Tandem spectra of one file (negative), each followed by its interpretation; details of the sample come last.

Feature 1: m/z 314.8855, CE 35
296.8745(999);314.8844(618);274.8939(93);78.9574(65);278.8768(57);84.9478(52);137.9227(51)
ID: Likely inorganic or metal-containing ion. This scan alone may not settle the call. Confidence 0.78. RT 869 s.

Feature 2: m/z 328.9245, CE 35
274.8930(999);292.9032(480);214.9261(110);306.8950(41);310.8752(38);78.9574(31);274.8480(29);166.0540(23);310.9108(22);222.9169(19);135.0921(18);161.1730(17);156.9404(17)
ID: Likely inorganic or metal-containing ion. Confidence 0.80. RT 876 s.

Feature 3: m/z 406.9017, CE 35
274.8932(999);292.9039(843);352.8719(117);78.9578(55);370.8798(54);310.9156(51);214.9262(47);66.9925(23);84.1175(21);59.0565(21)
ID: Likely inorganic or metal-containing ion. Confidence 0.80. RT 883 s.

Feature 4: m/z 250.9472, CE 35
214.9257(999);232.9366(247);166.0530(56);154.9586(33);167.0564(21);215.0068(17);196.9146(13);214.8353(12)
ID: Likely inorganic or metal-containing ion. Confidence 0.80. RT 890 s.

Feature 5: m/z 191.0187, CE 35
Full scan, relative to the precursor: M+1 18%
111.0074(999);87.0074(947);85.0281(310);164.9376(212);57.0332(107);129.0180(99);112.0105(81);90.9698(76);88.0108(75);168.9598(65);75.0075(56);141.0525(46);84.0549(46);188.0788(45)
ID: The ion is C6H7O7-. This scan alone may not settle the call. RT 890 s.

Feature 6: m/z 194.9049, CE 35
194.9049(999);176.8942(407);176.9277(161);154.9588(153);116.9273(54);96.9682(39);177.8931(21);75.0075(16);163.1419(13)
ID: Likely inorganic or metal-containing ion. Confidence 0.80. RT 894 s.

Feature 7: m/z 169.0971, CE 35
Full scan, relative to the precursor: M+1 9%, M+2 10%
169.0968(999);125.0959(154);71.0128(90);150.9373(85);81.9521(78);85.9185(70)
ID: Tentative composition C8H13N2O2-. The call may need more than this one scan. RT 894 s.

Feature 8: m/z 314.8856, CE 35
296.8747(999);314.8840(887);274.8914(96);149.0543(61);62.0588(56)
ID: Likely inorganic or metal-containing ion. This scan alone may not settle the call. Confidence 0.78. RT 894 s.

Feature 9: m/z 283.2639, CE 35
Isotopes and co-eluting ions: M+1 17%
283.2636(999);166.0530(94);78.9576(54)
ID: Tentative composition C18H35O2-. RT 897 s.

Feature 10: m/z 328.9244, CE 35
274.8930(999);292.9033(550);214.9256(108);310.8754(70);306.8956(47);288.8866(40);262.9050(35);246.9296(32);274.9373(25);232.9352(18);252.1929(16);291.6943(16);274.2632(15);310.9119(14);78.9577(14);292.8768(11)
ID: Likely inorganic or metal-containing ion. Confidence 0.80. RT 901 s.

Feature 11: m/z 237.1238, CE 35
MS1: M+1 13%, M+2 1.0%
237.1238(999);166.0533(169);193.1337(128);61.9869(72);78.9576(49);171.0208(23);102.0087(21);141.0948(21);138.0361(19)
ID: Tentative composition C12H17N2O3-. This scan alone may not settle the call. RT 904 s.

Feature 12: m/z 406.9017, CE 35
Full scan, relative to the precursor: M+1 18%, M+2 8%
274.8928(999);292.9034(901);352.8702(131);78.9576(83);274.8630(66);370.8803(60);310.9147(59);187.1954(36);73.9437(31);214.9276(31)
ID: Likely inorganic or metal-containing ion. Confidence 0.80. RT 908 s.

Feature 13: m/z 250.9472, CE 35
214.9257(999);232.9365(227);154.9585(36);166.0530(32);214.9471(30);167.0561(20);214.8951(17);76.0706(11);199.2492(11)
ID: Likely inorganic or metal-containing ion. Confidence 0.80. RT 915 s.

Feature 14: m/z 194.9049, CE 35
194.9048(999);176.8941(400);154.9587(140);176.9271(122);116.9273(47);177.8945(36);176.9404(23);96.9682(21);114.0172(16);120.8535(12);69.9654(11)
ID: Likely inorganic or metal-containing ion. Confidence 0.80. RT 918 s.

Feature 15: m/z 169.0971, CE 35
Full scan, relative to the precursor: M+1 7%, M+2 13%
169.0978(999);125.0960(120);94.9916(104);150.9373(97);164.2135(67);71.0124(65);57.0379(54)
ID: Tentative composition C8H13N2O2-. This scan alone may not settle the call. RT 919 s.

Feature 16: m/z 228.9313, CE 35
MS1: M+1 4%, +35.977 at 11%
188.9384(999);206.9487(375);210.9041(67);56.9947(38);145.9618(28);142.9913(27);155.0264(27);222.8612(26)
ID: Likely inorganic or metal-containing ion. Confidence 0.80. RT 919 s.

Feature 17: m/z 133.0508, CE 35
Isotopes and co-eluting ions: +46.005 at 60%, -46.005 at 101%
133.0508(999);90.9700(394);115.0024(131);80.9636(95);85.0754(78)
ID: Tentative composition C5H9O4-. RT 922 s.

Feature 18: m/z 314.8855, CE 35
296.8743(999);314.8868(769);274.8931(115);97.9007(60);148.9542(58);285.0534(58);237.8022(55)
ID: Likely inorganic or metal-containing ion. Confidence 0.65. RT 922 s.

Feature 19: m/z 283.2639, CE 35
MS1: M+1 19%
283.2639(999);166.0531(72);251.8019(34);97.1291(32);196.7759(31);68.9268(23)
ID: The ion is C18H35O2-. RT 922 s.

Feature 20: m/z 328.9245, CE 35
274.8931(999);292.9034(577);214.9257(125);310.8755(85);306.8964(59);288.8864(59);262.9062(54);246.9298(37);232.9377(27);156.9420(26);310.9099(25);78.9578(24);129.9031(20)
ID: Likely inorganic or metal-containing ion. Confidence 0.80. RT 926 s.

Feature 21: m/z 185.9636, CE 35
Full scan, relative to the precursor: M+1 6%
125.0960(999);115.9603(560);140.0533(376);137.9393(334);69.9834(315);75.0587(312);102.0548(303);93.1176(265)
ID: Likely inorganic or metal-containing ion. This scan alone may not settle the call. Confidence 0.78. RT 926 s.

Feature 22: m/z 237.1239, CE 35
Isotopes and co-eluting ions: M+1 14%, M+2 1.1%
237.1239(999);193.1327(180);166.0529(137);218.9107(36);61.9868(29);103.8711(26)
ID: Tentative composition C12H17N2O3-. This scan alone may not settle the call. RT 929 s.

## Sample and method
Sample origin: Mus musculus
Mass spectrometer: Thermo Q Exactive Orbitrap
Study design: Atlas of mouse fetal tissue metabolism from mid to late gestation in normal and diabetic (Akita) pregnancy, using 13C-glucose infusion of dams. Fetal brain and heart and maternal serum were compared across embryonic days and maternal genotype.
Sample: genotype: wild type dam; health: normal pregnancy (euglycemic); material: fetal brain; treatment: 13C-glucose infusion of dam for 3 hours; time: embryonic day 15
Dataset: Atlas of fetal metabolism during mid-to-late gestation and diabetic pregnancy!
